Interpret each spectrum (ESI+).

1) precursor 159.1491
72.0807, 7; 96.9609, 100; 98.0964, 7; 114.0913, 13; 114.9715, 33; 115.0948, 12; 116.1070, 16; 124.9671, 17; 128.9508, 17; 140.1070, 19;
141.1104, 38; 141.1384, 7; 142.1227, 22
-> C8H19N2O+; most likely C8H18N2O as [M+H]+. No structure assigned. Some main peaks are unassigned, so the spectrum may be mixed. Elutes at 5.4 min.

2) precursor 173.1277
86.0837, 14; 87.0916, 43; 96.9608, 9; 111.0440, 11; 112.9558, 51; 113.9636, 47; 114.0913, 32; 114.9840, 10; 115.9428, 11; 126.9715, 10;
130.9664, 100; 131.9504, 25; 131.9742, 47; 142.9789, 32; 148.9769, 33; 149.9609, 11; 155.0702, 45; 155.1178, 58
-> The ion is C8H17N2O2+. This scan alone may not settle the call. Some main peaks are unassigned, so the spectrum may be mixed. Elutes at 5.1 min.

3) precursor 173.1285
86.0838, 26; 87.0917, 29 <C4H11N2+ (loss of C4H6O2)>; 100.1121, 27 <C6H14N+ (loss of C2H3NO2)>; 111.0441, 17; 111.0916, 31 <C6H11N2+ (loss of C2H6O2)>; 112.0755, 11 <C6H10NO+ (loss of C2H7NO)>; 113.9637, 8; 114.0913, 71 <C6H12NO+ (loss of C2H5NO)>; 119.9742, 11; 128.1071, 11 <C7H14NO+ (loss of CH3NO)>;
128.1432, 19; 130.9666, 16; 131.9744, 7; 141.1022, 36 <C7H13N2O+ (loss of CH4O)>; 148.9769, 8; 155.0702, 53; 155.1179, 100 <C8H15N2O+ (loss of H2O)>; 156.1020, 26 <C8H14NO2+ (loss of NH3)>
-> C8H17N2O2+; most likely C8H16N2O2 as [M+H]+. No structure assigned. This scan alone may not settle the call. (p = 0.82). Elutes at 5.8 min.

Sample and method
Source given for the study: environmental samples
MS platform: LTQ Orbitrap Velos Pro
Material: stream water
Setting: West Elk stream
Treatment: DBNPA biocide
Health: hydraulic fracturing unimpacted
Time: day 28
Microcosm type: abiotic
Title: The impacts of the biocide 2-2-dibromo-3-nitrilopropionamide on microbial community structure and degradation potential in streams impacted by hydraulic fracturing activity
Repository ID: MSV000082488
